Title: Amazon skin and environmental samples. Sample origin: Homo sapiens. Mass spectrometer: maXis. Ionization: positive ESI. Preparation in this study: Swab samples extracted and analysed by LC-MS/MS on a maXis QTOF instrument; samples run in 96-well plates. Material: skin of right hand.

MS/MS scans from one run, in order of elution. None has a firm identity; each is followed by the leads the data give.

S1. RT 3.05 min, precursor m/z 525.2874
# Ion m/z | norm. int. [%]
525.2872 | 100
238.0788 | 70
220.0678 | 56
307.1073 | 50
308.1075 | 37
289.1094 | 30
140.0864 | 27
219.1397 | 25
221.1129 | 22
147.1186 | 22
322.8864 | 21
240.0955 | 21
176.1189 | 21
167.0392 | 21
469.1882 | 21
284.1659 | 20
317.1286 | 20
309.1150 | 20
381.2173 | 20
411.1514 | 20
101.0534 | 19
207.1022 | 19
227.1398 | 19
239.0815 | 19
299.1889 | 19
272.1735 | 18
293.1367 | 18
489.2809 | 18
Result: Best ion formula, uncertain: C22H46NaO12+. This ion alone may not settle the call.

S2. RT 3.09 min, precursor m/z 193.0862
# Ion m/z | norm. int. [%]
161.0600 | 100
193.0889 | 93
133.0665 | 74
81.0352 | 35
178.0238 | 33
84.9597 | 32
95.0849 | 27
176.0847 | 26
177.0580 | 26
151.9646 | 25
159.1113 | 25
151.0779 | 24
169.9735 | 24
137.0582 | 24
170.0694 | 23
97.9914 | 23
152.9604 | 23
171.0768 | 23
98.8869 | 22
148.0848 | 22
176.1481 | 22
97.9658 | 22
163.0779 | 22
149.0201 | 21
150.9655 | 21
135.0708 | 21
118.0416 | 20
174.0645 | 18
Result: Neutral losses: CH4O to 161.0600. Low-mass fragments fit 95.0849 C7H11+.

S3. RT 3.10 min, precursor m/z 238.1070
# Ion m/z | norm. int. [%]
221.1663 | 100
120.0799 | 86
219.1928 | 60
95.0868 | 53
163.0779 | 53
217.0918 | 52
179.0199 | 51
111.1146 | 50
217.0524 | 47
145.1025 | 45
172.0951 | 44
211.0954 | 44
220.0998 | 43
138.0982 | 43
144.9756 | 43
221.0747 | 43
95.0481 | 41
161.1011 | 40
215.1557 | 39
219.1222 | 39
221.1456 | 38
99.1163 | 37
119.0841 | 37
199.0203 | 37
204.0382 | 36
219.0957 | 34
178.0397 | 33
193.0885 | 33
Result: Best ion formula, uncertain: C12H16NO4+. Much of the strong signal is not assigned to this ion.

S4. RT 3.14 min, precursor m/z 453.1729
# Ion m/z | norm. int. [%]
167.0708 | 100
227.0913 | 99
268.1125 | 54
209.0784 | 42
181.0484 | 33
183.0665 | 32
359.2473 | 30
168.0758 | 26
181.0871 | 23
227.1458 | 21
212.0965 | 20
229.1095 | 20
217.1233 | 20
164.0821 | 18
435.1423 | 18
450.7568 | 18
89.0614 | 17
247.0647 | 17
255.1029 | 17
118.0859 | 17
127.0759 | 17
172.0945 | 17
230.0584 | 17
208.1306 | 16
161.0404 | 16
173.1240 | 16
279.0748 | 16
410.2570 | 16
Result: The ion at 227.0913 would be the monomer if this is a proton-bound dimer. Low-mass fragments fit 127.0759 C7H11O2+, 118.0859 C5H12NO2+.

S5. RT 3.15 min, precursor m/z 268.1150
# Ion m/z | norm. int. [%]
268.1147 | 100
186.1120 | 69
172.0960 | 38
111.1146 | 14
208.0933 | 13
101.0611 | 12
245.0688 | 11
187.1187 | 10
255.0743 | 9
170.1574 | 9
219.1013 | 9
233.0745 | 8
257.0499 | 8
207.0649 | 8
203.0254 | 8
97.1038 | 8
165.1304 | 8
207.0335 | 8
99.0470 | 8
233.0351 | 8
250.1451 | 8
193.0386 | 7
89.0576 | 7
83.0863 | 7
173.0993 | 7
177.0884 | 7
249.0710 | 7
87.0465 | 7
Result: Best ion formula, uncertain: C11H19NNaO5+. This ion alone may not settle the call.

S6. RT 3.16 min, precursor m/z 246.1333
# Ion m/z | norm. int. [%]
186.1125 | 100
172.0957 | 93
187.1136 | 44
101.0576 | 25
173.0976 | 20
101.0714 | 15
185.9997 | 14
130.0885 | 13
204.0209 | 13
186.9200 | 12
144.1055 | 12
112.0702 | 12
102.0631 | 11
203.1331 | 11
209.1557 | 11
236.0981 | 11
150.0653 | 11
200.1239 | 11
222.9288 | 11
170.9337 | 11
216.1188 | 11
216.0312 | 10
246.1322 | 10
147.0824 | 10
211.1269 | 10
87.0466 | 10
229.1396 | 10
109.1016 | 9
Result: Likely formula C11H19NO5 ([M+H]+, ion C11H20NO5+). Much of the strong signal is not assigned to this ion.

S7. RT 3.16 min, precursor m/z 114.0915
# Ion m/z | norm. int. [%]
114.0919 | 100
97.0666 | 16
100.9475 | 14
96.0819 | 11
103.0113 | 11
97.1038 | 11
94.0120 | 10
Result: Composition C6H12NO+; not identified further. A better scan would help confirm this.

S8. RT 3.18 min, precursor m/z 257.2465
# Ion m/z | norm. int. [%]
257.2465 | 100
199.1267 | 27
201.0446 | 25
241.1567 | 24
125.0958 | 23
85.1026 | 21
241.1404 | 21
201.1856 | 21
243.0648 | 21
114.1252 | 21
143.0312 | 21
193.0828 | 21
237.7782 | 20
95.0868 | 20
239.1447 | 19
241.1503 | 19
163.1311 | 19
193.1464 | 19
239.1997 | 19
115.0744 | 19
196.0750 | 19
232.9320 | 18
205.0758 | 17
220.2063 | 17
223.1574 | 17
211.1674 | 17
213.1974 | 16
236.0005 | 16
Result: Best ion formula, uncertain: C16H33O2+. A better scan would help confirm this. Much of the strong signal is not assigned to this ion.
